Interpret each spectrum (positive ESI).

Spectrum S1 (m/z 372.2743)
88.112 999 C5H14N+
95.033 493 C2H7O4+
57.036 405
347.003 394
58.987 345
Assignment: Tentative composition C20H38NO5+. Estimated probability 0.89. Observed at 715 s. Energy setting: 30.

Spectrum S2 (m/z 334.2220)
97.064 999 C6H9O+
115.076 571 C6H11O2+
113.060 508 C6H9O2+
203.130 453 C13H17NO+•
130.068 447
326.270 445
Assignment: Ion formula C16H32NO6+; adduct and structure open. This scan alone may not settle the call. Estimated probability 0.91. The spectrum may be mixed. Observed at 715 s. Energy setting: 30.

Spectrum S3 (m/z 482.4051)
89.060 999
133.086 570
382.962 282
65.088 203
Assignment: C25H56NO7+; most likely C25H52O7 as [M+NH4]+. No structure assigned. This scan alone may not settle the call. Estimated probability 0.92. Observed at 715 s. Energy setting: 30.
Chance of each structure for C25H52O7 [M+NH4]+: CCCCCCCCCCCCCOCCOCCOCCOCCOCCOCCO (0.30); CCCCCCCCCCCC(C)OCCOCCOCCOCCOCCOCCO (in silico) (0.04); CC(C)CCCCCCCCCCOCCOCCOCCOCCOCCOCCO (0.03); none of these (0.63)

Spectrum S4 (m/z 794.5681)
146.981 999 C2H5NaO4P+
611.499 719
184.074 714
589.519 341 C38H69O4+
735.494 293 C40H73NaO8P+ (loss of C3H9N)
794.576 213
86.096 193 C5H12N+
372.715 94
104.880 86
447.108 83
Assignment: Tentative composition C43H82NNaO8P+. Estimated probability 0.67. Observed at 715 s. Energy setting: 30.

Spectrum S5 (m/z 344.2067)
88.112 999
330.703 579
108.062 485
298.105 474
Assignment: Tentative composition C17H30NO6+. Another ion of the same compound would help confirm this. Much of the strong signal is not assigned to this ion. The spectrum may be mixed. Observed at 715 s. Energy setting: 30.

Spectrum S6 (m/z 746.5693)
184.073 999 C5H15NO4P+
Assignment: C41H81NO8P+; most likely C41H80NO8P as [M+H]+. No structure assigned. Likely class: Glycerophospholipids. Estimated probability 0.92. Observed at 716 s. Energy setting: 30.

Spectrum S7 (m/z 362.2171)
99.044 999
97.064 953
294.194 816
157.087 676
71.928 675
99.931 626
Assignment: Ion formula C17H32NO7+; adduct and structure open. This scan alone may not settle the call. Observed at 716 s. Energy setting: 30.

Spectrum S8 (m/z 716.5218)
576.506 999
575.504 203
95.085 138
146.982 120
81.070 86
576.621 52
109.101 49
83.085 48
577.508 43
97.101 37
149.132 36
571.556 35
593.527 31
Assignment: Ion formula C39H75NO8P+; adduct and structure open. Observed at 716 s. Energy setting: 30.

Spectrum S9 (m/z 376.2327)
88.112 999 C5H14N+
97.064 679 C6H9O+
139.097 476
341.183 469
111.081 444 C7H11O+
99.044 430 C5H7O2+
Assignment: Tentative composition C18H34NO7+. This scan alone may not settle the call. Estimated probability 0.85. Observed at 716 s. Energy setting: 30.

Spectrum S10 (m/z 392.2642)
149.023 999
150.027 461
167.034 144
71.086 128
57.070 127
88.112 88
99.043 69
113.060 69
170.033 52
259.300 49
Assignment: Fragments with one fitting formula: 113.060 C6H9O2+, 99.043 C5H7O2+, 88.112 C5H14N+, 71.086 C5H11+, 57.070 C4H9+. The spectrum may be mixed. Observed at 716 s. Energy setting: 30.

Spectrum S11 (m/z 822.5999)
184.073 999 C5H15NO4P+
185.077 248
186.079 60
Assignment: Ion formula C47H85NO8P+; adduct and structure open. Likely class: Glycerophospholipids. This scan alone may not settle the call. Estimated probability 0.97. Observed at 716 s. Energy setting: 30.

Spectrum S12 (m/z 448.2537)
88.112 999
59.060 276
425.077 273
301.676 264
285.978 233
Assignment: Fragments with one fitting formula: 88.112 C5H14N+, 59.060 C2H7N2+. The spectrum may be mixed. Observed at 717 s. Energy setting: 30.

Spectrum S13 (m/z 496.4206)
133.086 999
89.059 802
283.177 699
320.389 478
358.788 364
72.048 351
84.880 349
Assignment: Tentative composition C26H58NO7+. This scan alone may not settle the call. Observed at 717 s. Energy setting: 30.

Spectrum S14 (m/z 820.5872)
184.073 999 C5H15NO4P+
178.185 114
525.445 107
413.969 90
386.183 87
87.954 82
Assignment: Ion formula C47H83NO8P+; adduct and structure open. Likely class: Glycerophospholipids. This scan alone may not settle the call. Estimated probability 0.97. Observed at 717 s. Energy setting: 30.

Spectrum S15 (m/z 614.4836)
133.086 999 C6H13O3+
89.060 795 C4H9O2+
208.852 238
77.958 238
Assignment: C31H68NO10+; most likely C31H64O10 as [M+NH4]+. No structure assigned. Estimated probability 0.72. Observed at 717 s. Energy setting: 30.
Chance of each structure for C31H64O10 [M+NH4]+: CCCCCCCCCCCCCOCCOCCOCCOCCOCCOCCOCCOCCOCCO (0.26); CCCCCCCOCCOCCOCCOCCOCCOCCOCCOCCOCCOCCCCCC (0.03); none of these (0.71)

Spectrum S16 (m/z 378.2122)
115.075 999 C6H11O2+
97.065 979 C6H9O+
57.033 822 C3H5O+
129.078 686
141.090 622 C8H13O2+
59.085 573 C4H11+
99.044 562 C5H7O2+
Assignment: Tentative composition C17H32NO8+. This scan alone may not settle the call. Estimated probability 0.83. Observed at 717 s. Energy setting: 30.

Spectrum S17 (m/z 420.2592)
107.024 999
157.086 985 C8H13O3+
99.044 936 C5H7O2+
113.059 849 C6H9O2+
Assignment: Tentative composition C20H38NO8+. Estimated probability 0.52. Observed at 718 s. Energy setting: 30.

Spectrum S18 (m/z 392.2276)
149.023 999 C8H5O3+
150.027 430
167.034 142 C8H7O4+
57.070 140 C4H9+
88.112 127
71.086 100 C5H11+
97.065 58 C6H9O+
309.292 48
133.842 46
Assignment: Tentative composition C18H34NO8+. The call may need more than this one scan. Estimated probability 0.73. The spectrum may be mixed. Observed at 718 s. Energy setting: 30.

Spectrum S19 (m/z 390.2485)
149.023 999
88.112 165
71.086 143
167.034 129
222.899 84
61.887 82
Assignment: Fragments with one fitting formula: 88.112 C5H14N+, 71.086 C5H11+. Observed at 718 s. Energy setting: 30.

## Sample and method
Organism: Caenorhabditis elegans
MS platform: Thermo Orbitrap ID-X Tribrid
Genotype: osm-8(dr170) mutant
Medium: NGM plates with OP50, 51 mM NaCl
Method: positive mode lipidomics, C18
Time: day 1 adult
Material: whole worms (day 1 adults)
This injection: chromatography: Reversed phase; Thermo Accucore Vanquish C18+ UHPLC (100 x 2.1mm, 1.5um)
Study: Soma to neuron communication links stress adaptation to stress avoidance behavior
